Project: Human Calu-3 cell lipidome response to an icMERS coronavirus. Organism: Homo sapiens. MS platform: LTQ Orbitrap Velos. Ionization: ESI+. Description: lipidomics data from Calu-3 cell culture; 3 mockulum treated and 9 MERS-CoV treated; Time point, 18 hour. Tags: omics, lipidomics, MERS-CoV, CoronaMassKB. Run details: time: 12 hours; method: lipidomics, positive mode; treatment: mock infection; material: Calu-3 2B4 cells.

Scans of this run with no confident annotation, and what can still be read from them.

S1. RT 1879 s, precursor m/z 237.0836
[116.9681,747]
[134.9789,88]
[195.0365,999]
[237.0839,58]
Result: Reads as calcium adduct ion (CaC8H21O3S+). Confidence 0.93.

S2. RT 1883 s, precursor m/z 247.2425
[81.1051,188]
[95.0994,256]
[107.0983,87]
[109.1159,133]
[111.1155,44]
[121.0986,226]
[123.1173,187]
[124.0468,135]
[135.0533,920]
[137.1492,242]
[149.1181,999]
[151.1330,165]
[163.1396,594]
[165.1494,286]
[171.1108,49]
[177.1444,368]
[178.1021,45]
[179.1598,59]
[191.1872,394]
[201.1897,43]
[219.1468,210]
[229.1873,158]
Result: The ion is C18H31+. This scan alone may not settle the call. Much of the strong signal is not assigned to this ion.

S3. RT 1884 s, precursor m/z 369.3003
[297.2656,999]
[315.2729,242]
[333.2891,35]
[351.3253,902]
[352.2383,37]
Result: Best ion formula, uncertain: C22H41O4+. Much of the strong signal is not assigned to this ion.

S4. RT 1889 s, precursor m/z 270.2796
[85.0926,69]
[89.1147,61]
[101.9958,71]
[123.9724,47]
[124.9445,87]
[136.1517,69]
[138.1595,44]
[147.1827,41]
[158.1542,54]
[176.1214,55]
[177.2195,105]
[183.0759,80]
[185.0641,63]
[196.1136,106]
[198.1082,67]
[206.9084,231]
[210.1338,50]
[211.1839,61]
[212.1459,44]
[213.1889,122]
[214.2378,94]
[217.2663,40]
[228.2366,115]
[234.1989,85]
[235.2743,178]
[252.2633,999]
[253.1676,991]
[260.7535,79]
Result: Best ion formula, uncertain: C17H36NO+. This scan alone may not settle the call.

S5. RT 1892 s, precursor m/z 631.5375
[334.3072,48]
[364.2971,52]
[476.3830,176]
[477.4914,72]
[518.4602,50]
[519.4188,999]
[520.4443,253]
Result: Reads as inorganic or metal-containing ion. This scan alone may not settle the call. Confidence 0.71.

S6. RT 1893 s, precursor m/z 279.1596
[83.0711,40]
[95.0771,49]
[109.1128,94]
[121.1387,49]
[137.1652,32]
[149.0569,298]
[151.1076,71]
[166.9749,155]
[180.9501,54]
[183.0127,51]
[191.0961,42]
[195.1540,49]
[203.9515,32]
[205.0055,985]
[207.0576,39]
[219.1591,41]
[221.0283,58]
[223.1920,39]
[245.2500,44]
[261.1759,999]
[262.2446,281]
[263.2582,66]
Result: The ion is C16H23O4+. This scan alone may not settle the call. Much of the strong signal is not assigned to this ion.

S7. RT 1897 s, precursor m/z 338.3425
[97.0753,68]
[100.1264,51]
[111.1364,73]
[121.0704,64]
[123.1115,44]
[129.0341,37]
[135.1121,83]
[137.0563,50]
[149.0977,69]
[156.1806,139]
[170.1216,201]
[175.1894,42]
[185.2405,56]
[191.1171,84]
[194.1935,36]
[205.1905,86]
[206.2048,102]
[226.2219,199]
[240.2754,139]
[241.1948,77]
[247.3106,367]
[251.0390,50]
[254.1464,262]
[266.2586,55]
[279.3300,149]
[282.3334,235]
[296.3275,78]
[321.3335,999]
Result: Best ion formula, uncertain: C22H44NO+. This scan alone may not settle the call.

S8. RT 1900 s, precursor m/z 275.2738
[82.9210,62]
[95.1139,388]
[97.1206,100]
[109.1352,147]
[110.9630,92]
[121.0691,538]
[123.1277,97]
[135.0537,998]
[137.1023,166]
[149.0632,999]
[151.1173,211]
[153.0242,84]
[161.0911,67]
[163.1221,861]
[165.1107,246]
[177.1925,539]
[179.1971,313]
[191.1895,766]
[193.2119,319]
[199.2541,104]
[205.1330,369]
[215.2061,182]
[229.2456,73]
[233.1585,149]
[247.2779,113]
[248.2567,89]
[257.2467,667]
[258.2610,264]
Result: The ion is C20H35+. This scan alone may not settle the call. Much of the strong signal is not assigned to this ion.

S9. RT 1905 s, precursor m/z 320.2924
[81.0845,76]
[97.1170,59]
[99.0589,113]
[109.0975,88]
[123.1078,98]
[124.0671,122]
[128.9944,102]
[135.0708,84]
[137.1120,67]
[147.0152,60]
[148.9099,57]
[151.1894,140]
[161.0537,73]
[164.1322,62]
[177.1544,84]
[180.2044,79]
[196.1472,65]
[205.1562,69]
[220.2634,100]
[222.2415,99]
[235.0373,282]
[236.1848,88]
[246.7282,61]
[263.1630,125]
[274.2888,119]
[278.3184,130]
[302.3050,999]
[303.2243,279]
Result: Best ion formula, uncertain: C19H39NNaO+. This ion alone may not settle the call. Much of the strong signal is not assigned to this ion.

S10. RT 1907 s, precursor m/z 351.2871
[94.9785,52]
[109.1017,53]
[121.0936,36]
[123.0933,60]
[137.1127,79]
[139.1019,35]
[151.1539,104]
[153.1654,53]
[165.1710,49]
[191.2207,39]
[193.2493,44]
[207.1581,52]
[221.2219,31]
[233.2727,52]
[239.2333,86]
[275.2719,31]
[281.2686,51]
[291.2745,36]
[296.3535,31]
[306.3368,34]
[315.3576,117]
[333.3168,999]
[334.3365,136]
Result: Best ion formula, uncertain: C20H40NaO3+. This ion alone may not settle the call. Much of the strong signal is not assigned to this ion.

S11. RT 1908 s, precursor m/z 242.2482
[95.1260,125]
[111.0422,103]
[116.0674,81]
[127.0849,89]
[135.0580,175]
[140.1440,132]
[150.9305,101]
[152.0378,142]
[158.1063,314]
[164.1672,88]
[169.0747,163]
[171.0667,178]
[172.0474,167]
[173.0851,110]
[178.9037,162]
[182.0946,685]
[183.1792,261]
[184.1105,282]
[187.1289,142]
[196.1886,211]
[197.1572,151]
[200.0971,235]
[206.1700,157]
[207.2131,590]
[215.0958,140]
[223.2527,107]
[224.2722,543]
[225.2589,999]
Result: Best ion formula, uncertain: C15H32NO+. This scan alone may not settle the call. Much of the strong signal is not assigned to this ion.

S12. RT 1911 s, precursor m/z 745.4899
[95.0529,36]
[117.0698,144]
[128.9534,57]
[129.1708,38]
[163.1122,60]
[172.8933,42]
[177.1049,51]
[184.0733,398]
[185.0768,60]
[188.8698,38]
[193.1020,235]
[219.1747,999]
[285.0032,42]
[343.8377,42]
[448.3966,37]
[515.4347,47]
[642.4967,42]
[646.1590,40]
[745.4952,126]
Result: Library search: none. Formula candidates: C35H75N2O10P2+ 0.14. Low-mass fragments fit 163.1122 C11H15O+, 117.0698 C9H9+.

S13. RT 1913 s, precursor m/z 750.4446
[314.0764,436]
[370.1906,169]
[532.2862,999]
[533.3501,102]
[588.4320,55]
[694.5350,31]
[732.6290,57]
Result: Best ion formula, uncertain: C44H61N3NaO6+. This scan alone may not settle the call.

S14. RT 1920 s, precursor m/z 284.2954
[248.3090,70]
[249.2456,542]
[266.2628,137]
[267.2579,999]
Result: Best ion formula, uncertain: C18H38NO+.

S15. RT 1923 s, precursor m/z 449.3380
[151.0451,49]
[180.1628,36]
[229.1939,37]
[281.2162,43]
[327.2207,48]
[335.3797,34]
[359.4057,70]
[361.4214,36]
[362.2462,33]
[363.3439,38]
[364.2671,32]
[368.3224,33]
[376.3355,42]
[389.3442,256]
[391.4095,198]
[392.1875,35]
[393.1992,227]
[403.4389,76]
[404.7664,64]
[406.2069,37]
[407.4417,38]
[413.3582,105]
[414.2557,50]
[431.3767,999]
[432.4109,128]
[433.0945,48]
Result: Best ion formula, uncertain: C26H45N2O4+. This scan alone may not settle the call. Much of the strong signal is not assigned to this ion.

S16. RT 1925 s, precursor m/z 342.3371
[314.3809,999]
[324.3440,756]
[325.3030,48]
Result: The ion is C21H44NO2+. This scan alone may not settle the call. Much of the strong signal is not assigned to this ion.

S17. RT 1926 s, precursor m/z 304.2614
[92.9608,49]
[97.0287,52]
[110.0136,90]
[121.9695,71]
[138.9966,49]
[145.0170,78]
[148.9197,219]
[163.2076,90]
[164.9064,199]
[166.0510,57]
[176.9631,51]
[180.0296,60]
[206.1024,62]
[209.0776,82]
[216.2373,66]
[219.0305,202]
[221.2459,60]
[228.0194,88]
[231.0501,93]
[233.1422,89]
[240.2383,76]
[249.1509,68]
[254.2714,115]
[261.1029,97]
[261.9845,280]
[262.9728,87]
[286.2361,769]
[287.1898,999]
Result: The ion is C18H35NNaO+. This ion alone may not settle the call. Much of the strong signal is not assigned to this ion.

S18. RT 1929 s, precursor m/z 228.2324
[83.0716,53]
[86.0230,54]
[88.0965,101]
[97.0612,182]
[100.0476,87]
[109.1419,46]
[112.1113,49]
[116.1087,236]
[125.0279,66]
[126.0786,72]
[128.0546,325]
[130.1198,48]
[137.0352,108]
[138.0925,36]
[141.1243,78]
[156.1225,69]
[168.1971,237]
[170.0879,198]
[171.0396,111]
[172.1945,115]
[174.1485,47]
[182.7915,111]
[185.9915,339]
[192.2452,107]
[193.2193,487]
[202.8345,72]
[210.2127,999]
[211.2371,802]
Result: Best ion formula, uncertain: C14H30NO+. This scan alone may not settle the call. Much of the strong signal is not assigned to this ion.

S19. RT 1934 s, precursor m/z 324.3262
[95.0855,65] C7H11+
[97.1011,133] C7H13+
[100.0758,36] C5H10NO+
[109.1012,73] C8H13+
[111.0803,36] C7H11O+
[111.1170,70] C8H15+
[114.0914,85] C6H12NO+
[121.1013,58] C9H13+
[123.1171,53] C9H15+
[125.0963,38] C8H13O+
[128.1072,74] C7H14NO+
[135.1171,71] C10H15+
[139.1119,52] C9H15O+
[142.1230,58] C8H16NO+
[149.1328,75] C11H17+
[153.1278,37] C10H17O+
[156.1385,61] C9H18NO+
[163.1485,58] C12H19+
[170.1544,73] C10H20NO+
[177.1645,37] C13H21+
[184.1698,53] C11H22NO+
[198.1855,41] C12H24NO+
[212.2020,41] C13H26NO+
[240.2325,43] C15H30NO+ (C6H12 lost)
[268.2644,47] C17H34NO+ (C4H8 lost)
[289.2896,159] C21H37+ (H2O + NH3 lost)
[307.3002,130] C21H39O+ (NH3 lost)
[324.3267,999] C21H42NO+ (precursor)
Result: Likely formula C21H41NO ([M+H]+, ion C21H42NO+). Likely class: Fatty Acyls. Confidence 0.94.
